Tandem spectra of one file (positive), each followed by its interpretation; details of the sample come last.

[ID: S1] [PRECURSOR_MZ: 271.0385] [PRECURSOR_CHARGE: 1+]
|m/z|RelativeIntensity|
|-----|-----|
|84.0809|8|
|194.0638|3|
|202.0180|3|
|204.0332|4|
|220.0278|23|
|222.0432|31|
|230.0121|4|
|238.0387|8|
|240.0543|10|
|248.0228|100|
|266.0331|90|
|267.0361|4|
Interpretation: Likely metal adduct ion. Estimated probability 0.66. It comes off at 144 s.

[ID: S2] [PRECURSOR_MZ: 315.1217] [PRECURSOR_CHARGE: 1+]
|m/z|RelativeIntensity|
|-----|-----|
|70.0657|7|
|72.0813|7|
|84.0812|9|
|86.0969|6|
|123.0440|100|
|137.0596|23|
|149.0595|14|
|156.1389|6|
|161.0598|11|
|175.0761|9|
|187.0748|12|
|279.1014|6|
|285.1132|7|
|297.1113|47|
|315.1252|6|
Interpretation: Ion C18H19O5+, likely [M+H]+ of C18H18O5; structure open. Estimated probability 0.75. It comes off at 144 s.
Assigned peaks: m/z 123.0440 C7H7O2+ (loss of C11H12O3) | m/z 137.0596 C8H9O2+ (loss of C10H10O3) | m/z 149.0595 C9H9O2+ (loss of C9H10O3) | m/z 161.0598 C10H9O2+ (loss of C8H10O3) | m/z 175.0761 C11H11O2+ (loss of C7H8O3) | m/z 187.0748 C12H11O2+ (loss of C6H8O3) | m/z 279.1014 C18H15O3+ (loss of 2 H2O) | m/z 285.1132 C17H17O4+ (loss of CH2O) | m/z 297.1113 C18H17O4+ (loss of H2O) | m/z 315.1252 C18H19O5+ precursor

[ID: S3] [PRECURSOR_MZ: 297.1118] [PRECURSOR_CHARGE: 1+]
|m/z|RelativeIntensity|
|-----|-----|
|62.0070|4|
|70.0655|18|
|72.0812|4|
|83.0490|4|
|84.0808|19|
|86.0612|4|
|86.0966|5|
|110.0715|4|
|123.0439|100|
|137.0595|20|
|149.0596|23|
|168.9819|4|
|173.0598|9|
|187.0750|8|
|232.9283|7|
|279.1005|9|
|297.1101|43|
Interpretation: By mass alone: 123.0439 C7H7O2+, 86.0966 C5H12N+, 84.0808 C5H10N+, 70.0655 C4H8N+. Often a marker: 84.0808 (lysine or pipecolate immonium), 70.0655 (proline immonium); isomers are possible. Formula: undetermined. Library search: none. It comes off at 146 s.

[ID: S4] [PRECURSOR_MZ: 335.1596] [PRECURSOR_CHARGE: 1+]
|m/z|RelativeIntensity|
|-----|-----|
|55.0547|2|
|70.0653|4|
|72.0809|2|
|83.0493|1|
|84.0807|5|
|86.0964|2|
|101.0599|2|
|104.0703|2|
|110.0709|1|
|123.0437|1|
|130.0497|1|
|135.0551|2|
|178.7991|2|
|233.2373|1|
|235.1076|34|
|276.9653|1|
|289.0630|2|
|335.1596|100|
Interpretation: Ion C17H23N2O5+, likely [M+H]+ of C17H22N2O5; structure open. A better scan would help confirm this. Estimated probability 0.70. It comes off at 146 s.
Assigned peaks: m/z 55.0547 C4H7+ | m/z 70.0653 C4H8N+ | m/z 72.0809 C4H10N+ | m/z 83.0493 C5H7O+ | m/z 84.0807 C5H10N+ | m/z 86.0964 C5H12N+ | m/z 101.0599 C5H9O2+ | m/z 104.0703 C4H10NO2+ | m/z 135.0551 C7H7N2O+ | m/z 235.1076 C12H15N2O3+ (loss of C5H8O2) | m/z 335.1596 C17H23N2O5+ precursor

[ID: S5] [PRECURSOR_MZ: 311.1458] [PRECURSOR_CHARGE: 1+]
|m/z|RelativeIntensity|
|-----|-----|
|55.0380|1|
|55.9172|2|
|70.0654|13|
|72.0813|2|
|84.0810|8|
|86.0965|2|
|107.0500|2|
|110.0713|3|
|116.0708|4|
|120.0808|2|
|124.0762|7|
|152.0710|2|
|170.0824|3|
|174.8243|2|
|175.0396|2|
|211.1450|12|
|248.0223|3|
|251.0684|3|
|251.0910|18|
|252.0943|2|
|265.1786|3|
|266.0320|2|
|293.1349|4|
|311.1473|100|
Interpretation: Tentatively histidine, NC(Cc1c[nH]cn1)C(=O)O (C6H9N3O2, [2M+H]+). This ion alone may not settle the call. Estimated probability 0.63. It comes off at 146 s.
Assigned peaks: m/z 70.0654 C4H8N+ | m/z 72.0813 C4H10N+ | m/z 84.0810 C5H10N+ | m/z 86.0965 C5H12N+ | m/z 107.0500 C7H7O+ | m/z 110.0713 C5H8N3+ | m/z 116.0708 C5H10NO2+ (loss of C7H9N5O2) | m/z 120.0808 C8H10N+ (loss of C4H9N5O4) | m/z 124.0762 C7H10NO+ (loss of C5H9N5O3) | m/z 152.0710 C8H10NO2+ (loss of C4H9N5O2) | m/z 251.0910 C11H13N3O4+• | m/z 293.1349 C12H17N6O3+ (loss of H2O) | m/z 311.1473 C12H19N6O4+ precursor

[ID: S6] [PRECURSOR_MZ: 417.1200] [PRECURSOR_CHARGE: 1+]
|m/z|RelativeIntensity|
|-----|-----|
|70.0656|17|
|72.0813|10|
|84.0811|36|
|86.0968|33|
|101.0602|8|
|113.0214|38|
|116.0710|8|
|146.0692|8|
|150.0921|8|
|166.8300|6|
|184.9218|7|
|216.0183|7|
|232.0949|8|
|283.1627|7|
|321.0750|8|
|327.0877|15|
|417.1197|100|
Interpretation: Ion C17H22N4NaO5S+, likely [M+Na]+ of C17H22N4O5S; structure open. This ion alone may not settle the call. Estimated probability 0.85. It comes off at 147 s.
Assigned peaks: m/z 70.0656 C4H8N+ | m/z 72.0813 C4H10N+ | m/z 84.0811 C5H10N+ | m/z 86.0968 C5H12N+ | m/z 101.0602 C5H9O2+ | m/z 113.0214 C3H6NaO3+ | m/z 116.0710 C5H10NO2+ | m/z 146.0692 C6H9N3Na+ | m/z 150.0921 C9H12NO+ | m/z 232.0949 C11H15NNaO3+ (loss of C6H7N3O2S) | m/z 321.0750 C12H16N3NaO4S+• | m/z 327.0877 C14H16N4NaO2S+ (loss of C3H6O3) | m/z 417.1197 C17H22N4NaO5S+ precursor

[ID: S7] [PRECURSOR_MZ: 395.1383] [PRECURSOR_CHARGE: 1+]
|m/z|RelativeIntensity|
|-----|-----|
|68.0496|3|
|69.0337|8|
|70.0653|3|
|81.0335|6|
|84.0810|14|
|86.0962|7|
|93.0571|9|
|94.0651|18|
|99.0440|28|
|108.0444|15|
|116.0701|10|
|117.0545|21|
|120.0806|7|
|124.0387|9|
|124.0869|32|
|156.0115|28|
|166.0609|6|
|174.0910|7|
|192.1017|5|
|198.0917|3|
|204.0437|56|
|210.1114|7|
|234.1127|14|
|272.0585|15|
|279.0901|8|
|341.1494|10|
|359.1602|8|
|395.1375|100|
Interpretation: Ion C17H23N4O5S+, likely [M+H]+ of C17H22N4O5S; structure open. A better scan would help confirm this. Estimated probability 0.87. It comes off at 147 s.
Assigned peaks: m/z 68.0496 C4H6N+ | m/z 69.0337 C4H5O+ | m/z 70.0653 C4H8N+ | m/z 81.0335 C5H5O+ | m/z 84.0810 C5H10N+ | m/z 86.0962 C5H12N+ | m/z 93.0571 C6H7N+• | m/z 94.0651 C6H8N+ | m/z 99.0440 C5H7O2+ | m/z 108.0444 C6H6NO+ | m/z 116.0701 C5H10NO2+ | m/z 117.0545 C5H9O3+ | m/z 120.0806 C8H10N+ | m/z 124.0387 C6H6NO2+ | m/z 124.0869 C6H10N3+ | m/z 156.0115 C6H6NO2S+ | m/z 166.0609 C7H8N3O2+ | m/z 174.0910 C11H12NO+ | m/z 192.1017 C11H14NO2+ | m/z 198.0917 C13H12NO+ (loss of C4H11N3O4S) | m/z 234.1127 C13H16NO3+ (loss of C4H7N3O2S) | m/z 272.0585 C11H14NO5S+ (loss of C6H9N3) | m/z 279.0901 C12H15N4O2S+ (loss of C5H8O3) | m/z 395.1375 C17H23N4O5S+ precursor

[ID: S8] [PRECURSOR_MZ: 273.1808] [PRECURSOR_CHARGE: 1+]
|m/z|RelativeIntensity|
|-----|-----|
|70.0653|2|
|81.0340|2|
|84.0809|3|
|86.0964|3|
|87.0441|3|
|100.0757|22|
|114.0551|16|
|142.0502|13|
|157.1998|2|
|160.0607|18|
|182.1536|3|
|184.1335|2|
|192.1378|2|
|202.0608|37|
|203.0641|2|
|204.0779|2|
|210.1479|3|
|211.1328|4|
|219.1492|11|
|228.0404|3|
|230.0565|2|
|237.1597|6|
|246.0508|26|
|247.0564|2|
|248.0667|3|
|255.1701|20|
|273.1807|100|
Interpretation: Tentative composition C13H25N2O4+. A better scan would help confirm this. Estimated probability 0.86. It comes off at 148 s.
Assigned peaks: m/z 70.0653 C4H8N+ | m/z 81.0340 C5H5O+ (loss of C8H20N2O3) | m/z 84.0809 C5H10N+ (loss of C8H15NO4) | m/z 86.0964 C5H12N+ (loss of C8H13NO4) | m/z 87.0441 C4H7O2+ (loss of C9H18N2O2) | m/z 100.0757 C5H10NO+ (loss of C8H15NO3) | m/z 114.0551 C5H8NO2+ (loss of C8H17NO2) | m/z 142.0502 C6H8NO3+ (loss of C7H17NO) | m/z 160.0607 C6H10NO4+ (loss of C7H15N) | m/z 182.1536 C11H20NO+ (loss of C2H5NO3) | m/z 184.1335 C10H18NO2+ (loss of C3H7NO2) | m/z 192.1378 C12H18NO+ (loss of CH7NO3) | m/z 210.1479 C12H20NO2+ (loss of CH5NO2) | m/z 211.1328 C12H19O3+ (loss of CH6N2O) | m/z 219.1492 C13H19N2O+ (loss of 3 H2O) | m/z 237.1597 C13H21N2O2+ (loss of 2 H2O) | m/z 255.1701 C13H23N2O3+ (loss of H2O) | m/z 273.1807 C13H25N2O4+ precursor

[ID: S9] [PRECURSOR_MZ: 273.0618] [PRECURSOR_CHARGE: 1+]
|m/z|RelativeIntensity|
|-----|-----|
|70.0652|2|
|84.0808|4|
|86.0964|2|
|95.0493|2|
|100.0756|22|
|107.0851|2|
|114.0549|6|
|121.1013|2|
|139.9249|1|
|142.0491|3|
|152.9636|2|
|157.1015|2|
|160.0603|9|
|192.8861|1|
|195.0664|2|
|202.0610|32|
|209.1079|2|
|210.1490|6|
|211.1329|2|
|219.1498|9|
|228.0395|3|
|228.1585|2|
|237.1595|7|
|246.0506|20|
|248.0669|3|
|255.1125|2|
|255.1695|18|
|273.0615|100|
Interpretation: Tentative composition C12H9N4O4+. It comes off at 148 s.

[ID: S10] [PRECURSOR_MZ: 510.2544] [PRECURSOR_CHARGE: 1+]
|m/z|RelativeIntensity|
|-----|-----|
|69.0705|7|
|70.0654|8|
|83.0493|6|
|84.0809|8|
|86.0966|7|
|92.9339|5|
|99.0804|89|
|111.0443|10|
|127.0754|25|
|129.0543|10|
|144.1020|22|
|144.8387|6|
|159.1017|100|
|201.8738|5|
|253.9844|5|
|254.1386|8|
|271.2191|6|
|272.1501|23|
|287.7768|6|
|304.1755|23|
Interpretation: Tentative composition C21H37N5NaO8+. This ion alone may not settle the call. Estimated probability 0.58. It comes off at 148 s.
Assigned peaks: m/z 69.0705 C5H9+ | m/z 70.0654 C4H8N+ | m/z 83.0493 C5H7O+ | m/z 84.0809 C5H10N+ | m/z 86.0966 C5H12N+ | m/z 99.0804 C6H11O+ | m/z 111.0443 C6H7O2+ | m/z 127.0754 C7H11O2+ | m/z 129.0543 C6H9O3+ | m/z 144.1020 C7H14NO2+ | m/z 159.1017 C8H15O3+

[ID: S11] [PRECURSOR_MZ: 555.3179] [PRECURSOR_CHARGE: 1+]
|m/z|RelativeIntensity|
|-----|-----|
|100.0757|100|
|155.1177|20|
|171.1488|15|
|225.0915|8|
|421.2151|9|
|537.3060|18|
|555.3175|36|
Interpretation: Tentative composition C30H43N4O6+. A better scan would help confirm this. Estimated probability 0.69. It comes off at 149 s.
Assigned peaks: m/z 100.0757 C5H10NO+ | m/z 155.1177 C8H15N2O+ | m/z 171.1488 C9H19N2O+ | m/z 225.0915 C15H13O2+ | m/z 537.3060 C30H41N4O5+ (loss of H2O) | m/z 555.3175 C30H43N4O6+ precursor

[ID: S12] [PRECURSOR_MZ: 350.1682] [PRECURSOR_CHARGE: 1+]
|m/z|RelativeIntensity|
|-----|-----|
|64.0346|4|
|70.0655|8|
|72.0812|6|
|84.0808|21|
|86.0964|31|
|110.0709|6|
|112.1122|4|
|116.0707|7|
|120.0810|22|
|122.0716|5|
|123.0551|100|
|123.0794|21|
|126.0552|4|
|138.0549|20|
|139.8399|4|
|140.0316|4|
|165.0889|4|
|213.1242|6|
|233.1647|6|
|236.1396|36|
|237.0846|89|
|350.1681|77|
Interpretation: Ion C15H25N3NaO5+, likely [M+Na]+ of C15H25N3O5; structure open. Estimated probability 0.85. It comes off at 149 s.
Assigned peaks: m/z 70.0655 C4H8N+ | m/z 72.0812 C4H10N+ | m/z 84.0808 C5H10N+ | m/z 86.0964 C5H12N+ | m/z 110.0709 C5H8N3+ | m/z 116.0707 C5H10NO2+ | m/z 120.0810 C8H10N+ | m/z 122.0716 C6H8N3+ | m/z 123.0551 C6H7N2O+ | m/z 123.0794 C6H9N3+• | m/z 126.0552 C6H8NO2+ | m/z 138.0549 C7H8NO2+ | m/z 140.0316 C4H7NNaO3+ | m/z 165.0889 C8H14NaO2+ (loss of C7H11N3O3) | m/z 233.1647 C14H21N2O+ (loss of CH4NNaO4) | m/z 236.1396 C12H18N3O2+ (loss of C3H7NaO3) | m/z 237.0846 C9H14N2NaO4+ (loss of C6H11NO) | m/z 350.1681 C15H25N3NaO5+ precursor

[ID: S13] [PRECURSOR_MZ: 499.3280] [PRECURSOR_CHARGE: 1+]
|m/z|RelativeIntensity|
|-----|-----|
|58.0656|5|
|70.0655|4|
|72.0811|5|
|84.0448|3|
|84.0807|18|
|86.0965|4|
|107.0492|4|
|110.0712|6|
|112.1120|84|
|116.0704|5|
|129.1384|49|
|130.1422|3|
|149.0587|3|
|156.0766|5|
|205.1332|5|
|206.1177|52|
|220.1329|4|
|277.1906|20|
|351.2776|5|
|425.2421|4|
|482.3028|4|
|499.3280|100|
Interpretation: [M+H]+ of C28H42N4O4; a weak lead is O=C(CCc1ccccc1O)NCCCNCCCCNCCCNC(=O)CCc1ccccc1O or something close to it. Estimated probability 0.51. It comes off at 149 s.
Assigned peaks: m/z 58.0656 C3H8N+ | m/z 70.0655 C4H8N+ | m/z 72.0811 C4H10N+ | m/z 84.0807 C5H10N+ | m/z 86.0965 C5H12N+ | m/z 107.0492 C7H7O+ | m/z 110.0712 C5H8N3+ | m/z 112.1120 C7H14N+ | m/z 116.0704 C5H10NO2+ | m/z 129.1384 C7H17N2+ | m/z 156.0766 C6H10N3O2+ | m/z 205.1332 C12H17N2O+ | m/z 206.1177 C12H16NO2+ | m/z 220.1329 C13H18NO2+ | m/z 277.1906 C16H25N2O2+ | m/z 425.2421 C25H33N2O4+ (loss of C3H10N2) | m/z 482.3028 C28H40N3O4+ (loss of NH3) | m/z 499.3280 C28H43N4O4+ precursor
Chance of each structure for C28H42N4O4 [M+H]+: O=C(CCc1ccccc1O)NCCCNCCCCNCCCNC(=O)CCc1ccccc1O 17% | NCCCNCCCCN(CCCNC(=O)CCc1ccc(O)cc1)C(=O)CCc1ccc(O)cc1 (in silico) 7% | O=C(CCc1ccc(O)cc1)NCCCNCCCCNCCCNC(=O)CCc1ccc(O)cc1 4% | something else 72%

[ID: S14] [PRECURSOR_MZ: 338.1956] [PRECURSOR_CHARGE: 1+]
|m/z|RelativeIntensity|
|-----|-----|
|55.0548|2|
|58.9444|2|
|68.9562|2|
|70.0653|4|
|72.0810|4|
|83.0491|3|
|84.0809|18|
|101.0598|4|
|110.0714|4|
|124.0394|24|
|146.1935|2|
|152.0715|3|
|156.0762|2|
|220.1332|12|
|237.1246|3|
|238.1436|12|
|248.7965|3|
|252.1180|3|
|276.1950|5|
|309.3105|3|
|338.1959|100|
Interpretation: Tentative composition C18H28NO5+. A better scan would help confirm this. Estimated probability 0.69. It comes off at 150 s.
Assigned peaks: m/z 55.0548 C4H7+ | m/z 70.0653 C4H8N+ | m/z 72.0810 C4H10N+ | m/z 83.0491 C5H7O+ | m/z 84.0809 C5H10N+ | m/z 101.0598 C5H9O2+ | m/z 124.0394 C6H6NO2+ | m/z 152.0715 C8H10NO2+ (loss of C10H18O3) | m/z 220.1332 C13H18NO2+ (loss of C5H10O3) | m/z 238.1436 C13H20NO3+ (loss of C5H8O2) | m/z 276.1950 C17H26NO2+ (loss of CH2O3) | m/z 338.1959 C18H28NO5+ precursor
Chance of each structure for C18H27NO5 [M+H]+: Neosarranicine, CC=C(C)C(=O)OC1CCN2CCC(COC(=O)C(=CC)CO)C12 14% | 3,6-tigloyloxy-7-hydroxytropane, CC=C(C)C(=O)OC1CC2C(O)C(OC(=O)C(C)=CC)C(C1)N2C 6% | something else 80%

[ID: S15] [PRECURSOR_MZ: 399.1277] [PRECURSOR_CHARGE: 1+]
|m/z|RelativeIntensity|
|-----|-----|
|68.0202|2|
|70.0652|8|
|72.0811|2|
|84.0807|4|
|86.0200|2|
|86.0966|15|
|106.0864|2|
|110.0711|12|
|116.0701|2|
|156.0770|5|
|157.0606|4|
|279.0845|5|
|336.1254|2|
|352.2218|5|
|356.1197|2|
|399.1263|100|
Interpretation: Likely Riboflavin, Cc1cc2nc3c(=O)[nH]c(=O)nc-3n(CC(O)C(O)C(O)CO)c2cc1C (C17H20N4O6, [M+Na]+). Estimated probability 0.72. It comes off at 151 s.
Assigned peaks: m/z 70.0652 C4H8N+ | m/z 72.0811 C4H10N+ | m/z 84.0807 C5H10N+ | m/z 86.0966 C5H12N+ | m/z 106.0864 C4H12NO2+ | m/z 110.0711 C5H8N3+ | m/z 116.0701 C5H10NO2+ | m/z 156.0770 C6H10N3O2+ | m/z 157.0606 C6H9N2O3+ | m/z 399.1263 C17H20N4NaO6+ precursor
Chance of each structure for C17H20N4O6 [M+Na]+: Riboflavin, Cc1cc2nc3c(=O)[nH]c(=O)nc-3n(CC(O)C(O)C(O)CO)c2cc1C 72% | something else 28%

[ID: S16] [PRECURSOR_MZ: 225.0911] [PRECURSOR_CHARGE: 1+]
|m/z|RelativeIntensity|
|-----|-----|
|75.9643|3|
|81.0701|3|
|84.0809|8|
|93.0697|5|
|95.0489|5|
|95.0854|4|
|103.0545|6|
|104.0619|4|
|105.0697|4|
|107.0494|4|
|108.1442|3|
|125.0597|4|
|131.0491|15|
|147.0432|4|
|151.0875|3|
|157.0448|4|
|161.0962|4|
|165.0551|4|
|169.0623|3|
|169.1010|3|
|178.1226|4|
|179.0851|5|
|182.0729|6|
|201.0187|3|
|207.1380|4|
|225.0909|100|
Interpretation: Neutral losses: CH2O2 to 179.0851, C6H6 to 147.0432. By mass alone: 169.1010 C13H13+, 107.0494 C7H7O+, 105.0697 C8H9+, 103.0545 C8H7+, 93.0697 C7H9+, 84.0809 C5H10N+. Often a marker: 84.0809 (lysine or pipecolate immonium); isomers are possible. Formula: undetermined. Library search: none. It comes off at 152 s.

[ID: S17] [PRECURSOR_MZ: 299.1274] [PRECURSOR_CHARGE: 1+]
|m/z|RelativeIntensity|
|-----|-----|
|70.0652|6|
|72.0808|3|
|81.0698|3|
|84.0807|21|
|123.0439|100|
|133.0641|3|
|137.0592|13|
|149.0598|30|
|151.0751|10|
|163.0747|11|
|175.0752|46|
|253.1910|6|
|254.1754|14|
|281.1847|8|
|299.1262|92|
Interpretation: By mass alone: 123.0439 C7H7O2+, 84.0807 C5H10N+, 70.0652 C4H8N+. Often a marker: 84.0807 (lysine or pipecolate immonium); isomers are possible. Formula: undetermined. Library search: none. It comes off at 152 s.

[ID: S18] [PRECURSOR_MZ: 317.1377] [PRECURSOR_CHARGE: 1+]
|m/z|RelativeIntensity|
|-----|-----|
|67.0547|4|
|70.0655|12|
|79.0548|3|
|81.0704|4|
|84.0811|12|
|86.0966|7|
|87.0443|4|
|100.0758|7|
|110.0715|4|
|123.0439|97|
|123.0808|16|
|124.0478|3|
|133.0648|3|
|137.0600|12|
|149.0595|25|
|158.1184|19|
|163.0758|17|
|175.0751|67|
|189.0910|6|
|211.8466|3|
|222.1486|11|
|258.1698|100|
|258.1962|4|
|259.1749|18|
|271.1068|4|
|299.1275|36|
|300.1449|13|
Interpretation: Neutral losses: H2O to 299.1275. By mass alone: 137.0600 C8H9O2+, 123.0808 C8H11O+, 123.0439 C7H7O2+, 100.0758 C5H10NO+, 86.0966 C5H12N+, 84.0811 C5H10N+, 70.0655 C4H8N+. Formula: undetermined. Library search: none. It comes off at 153 s.

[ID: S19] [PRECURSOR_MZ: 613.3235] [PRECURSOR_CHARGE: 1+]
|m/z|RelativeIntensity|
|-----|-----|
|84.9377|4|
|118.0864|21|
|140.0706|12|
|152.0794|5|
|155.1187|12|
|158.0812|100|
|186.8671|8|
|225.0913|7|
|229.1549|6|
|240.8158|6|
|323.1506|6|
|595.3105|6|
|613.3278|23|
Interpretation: By mass alone: 158.0812 C7H12NO3+, 140.0706 C7H10NO2+, 118.0864 C5H12NO2+. Ranked ion formulas (unconfirmed): C32H45N4O8+, score 0.09. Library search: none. It comes off at 153 s.

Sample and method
Organism or sample type: Mus musculus
MS platform: Q Exactive
Study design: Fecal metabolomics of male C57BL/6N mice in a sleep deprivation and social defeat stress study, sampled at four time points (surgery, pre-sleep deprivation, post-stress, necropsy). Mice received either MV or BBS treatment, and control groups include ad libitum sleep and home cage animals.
Sample: strain: C57BL/6N; treatment: BBS (control); time: necropsy; method: C18 reverse phase, positive mode, Q Exactive; sleep: ad libitum; latitude and longitude as deposited: 42.06 N, 87.67 W; material: stool; extract: methanol-water (1:1)
Study: ONR Primary - Stool
Keywords: sleep, GNPS, ONR, Stool, Metabolomics
Accession: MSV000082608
